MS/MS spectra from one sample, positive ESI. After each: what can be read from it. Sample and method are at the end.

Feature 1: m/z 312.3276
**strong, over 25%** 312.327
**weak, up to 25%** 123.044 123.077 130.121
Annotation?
Tentative composition C20H42NO+. This scan alone may not settle the call. Retention time: 569 s.

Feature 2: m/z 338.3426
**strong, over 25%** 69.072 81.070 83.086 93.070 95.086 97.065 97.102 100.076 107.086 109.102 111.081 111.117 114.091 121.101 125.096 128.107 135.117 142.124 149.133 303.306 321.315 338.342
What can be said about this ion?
Likely formula C22H43NO ([M+H]+, ion C22H44NO+). Likely class: Fatty Acyls. Estimated probability 0.97. Retention time: 583 s.
Peak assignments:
  81.070 = C6H9+
  83.086 = C6H11+
  93.070 = C7H9+
  95.086 = C7H11+
  97.065 = C6H9O+
  97.102 = C7H13+
  100.076 = C5H10NO+
  107.086 = C8H11+
  109.102 = C8H13+
  111.081 = C7H11O+
  111.117 = C8H15+
  114.091 = C6H12NO+
  121.101 = C9H13+
  125.096 = C8H13O+
  128.107 = C7H14NO+
  135.117 = C10H15+
  142.124 = C8H16NO+
  149.133 = C11H17+
  303.306 = C22H39+ (loss of H2O + NH3)
  321.315 = C22H41O+ (loss of NH3)
  338.342 = C22H44NO+ (precursor)

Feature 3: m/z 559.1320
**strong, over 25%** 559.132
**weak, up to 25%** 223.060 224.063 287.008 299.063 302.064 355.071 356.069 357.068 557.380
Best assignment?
Likely siloxane background ion. This scan alone may not settle the call. Estimated probability 0.93. Retention time: 539 s.

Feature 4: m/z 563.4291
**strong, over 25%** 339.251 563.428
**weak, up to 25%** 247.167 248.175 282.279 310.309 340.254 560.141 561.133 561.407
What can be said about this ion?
Likely formula C32H60O6 ([M+Na]+, ion C32H60NaO6+). This scan alone may not settle the call. Estimated probability 0.72. Retention time: 543 s.
Peak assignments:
  247.167 = C14H24NaO2+
  339.251 = C18H36NaO4+
  563.428 = C32H60NaO6+ (precursor)

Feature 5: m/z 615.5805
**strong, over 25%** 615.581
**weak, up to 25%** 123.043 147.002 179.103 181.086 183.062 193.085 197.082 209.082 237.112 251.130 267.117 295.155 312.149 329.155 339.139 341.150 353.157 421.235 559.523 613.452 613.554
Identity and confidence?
The ion is C38H76N2NaO2+. This ion alone may not settle the call. Retention time: 705 s.

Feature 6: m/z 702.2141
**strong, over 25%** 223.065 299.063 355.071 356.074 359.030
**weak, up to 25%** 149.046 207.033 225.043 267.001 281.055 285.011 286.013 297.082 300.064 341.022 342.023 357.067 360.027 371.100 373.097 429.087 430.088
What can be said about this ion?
Likely siloxane background ion. Estimated probability 0.95. Retention time: 604 s.

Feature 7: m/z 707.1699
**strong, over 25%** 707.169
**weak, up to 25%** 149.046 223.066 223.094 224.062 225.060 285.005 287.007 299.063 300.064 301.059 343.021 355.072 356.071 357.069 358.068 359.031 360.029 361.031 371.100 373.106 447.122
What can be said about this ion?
Likely siloxane background ion. This scan alone may not settle the call. Estimated probability 0.93. Retention time: 604 s.

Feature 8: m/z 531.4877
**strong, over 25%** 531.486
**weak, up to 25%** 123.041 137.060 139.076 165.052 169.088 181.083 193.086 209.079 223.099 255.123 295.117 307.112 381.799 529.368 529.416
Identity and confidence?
The ion is C32H64N2NaO2+. This ion alone may not settle the call. Retention time: 669 s.

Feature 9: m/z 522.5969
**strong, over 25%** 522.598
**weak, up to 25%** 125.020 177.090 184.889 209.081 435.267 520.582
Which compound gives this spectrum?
Tentative composition C36H76N+. This scan alone may not settle the call. Retention time: 579 s.

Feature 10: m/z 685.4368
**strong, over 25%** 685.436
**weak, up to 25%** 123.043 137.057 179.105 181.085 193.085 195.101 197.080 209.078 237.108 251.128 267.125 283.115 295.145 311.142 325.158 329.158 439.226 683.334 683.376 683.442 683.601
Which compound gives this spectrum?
The ion is C42H63NaO4P+. This ion alone may not settle the call. Retention time: 711 s.

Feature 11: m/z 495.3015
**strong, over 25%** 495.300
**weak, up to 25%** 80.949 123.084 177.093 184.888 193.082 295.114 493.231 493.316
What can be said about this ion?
Tentative composition C33H39N2O2+. This scan alone may not settle the call. Retention time: 588 s.

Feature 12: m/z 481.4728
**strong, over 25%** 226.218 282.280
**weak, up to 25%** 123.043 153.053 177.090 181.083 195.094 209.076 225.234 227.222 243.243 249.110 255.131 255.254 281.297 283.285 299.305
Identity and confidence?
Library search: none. Formula candidates: C30H61N2O2+ (score 0.43, explains 44%). Retention time: 630 s.

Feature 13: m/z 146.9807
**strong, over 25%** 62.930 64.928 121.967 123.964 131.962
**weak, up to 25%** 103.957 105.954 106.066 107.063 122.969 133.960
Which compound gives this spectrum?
Likely inorganic or metal-containing ion. Estimated probability 0.80. Retention time: 609 s.

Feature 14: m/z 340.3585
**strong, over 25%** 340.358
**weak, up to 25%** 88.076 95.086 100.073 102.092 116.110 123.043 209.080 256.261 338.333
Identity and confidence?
Likely formula C22H45NO ([M+H]+, ion C22H46NO+). Retention time: 617 s.

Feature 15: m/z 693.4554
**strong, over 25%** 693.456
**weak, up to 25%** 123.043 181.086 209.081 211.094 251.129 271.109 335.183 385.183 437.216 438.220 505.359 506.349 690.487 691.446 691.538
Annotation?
The ion is C37H66NaO10+. Likely class: Glycerolipids. This scan alone may not settle the call. Estimated probability 0.96. Retention time: 572 s.
Peak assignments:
  123.043 = C5H8NaO2+
  181.086 = C10H13O3+
  209.081 = C11H13O4+
  211.094 = C9H16NaO4+
  251.129 = C14H19O4+
  335.183 = C17H28NaO5+
  385.183 = C17H30NaO8+
  437.216 = C21H34NaO8+
  693.456 = C37H66NaO10+ (precursor)

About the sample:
Sample origin: Homo sapiens
Mass spectrometer: maXis
Preparation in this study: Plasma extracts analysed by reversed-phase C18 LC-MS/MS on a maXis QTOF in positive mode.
Material: blood plasma
Method: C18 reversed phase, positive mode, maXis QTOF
Project: ONR - Human-Plasma - QTOF
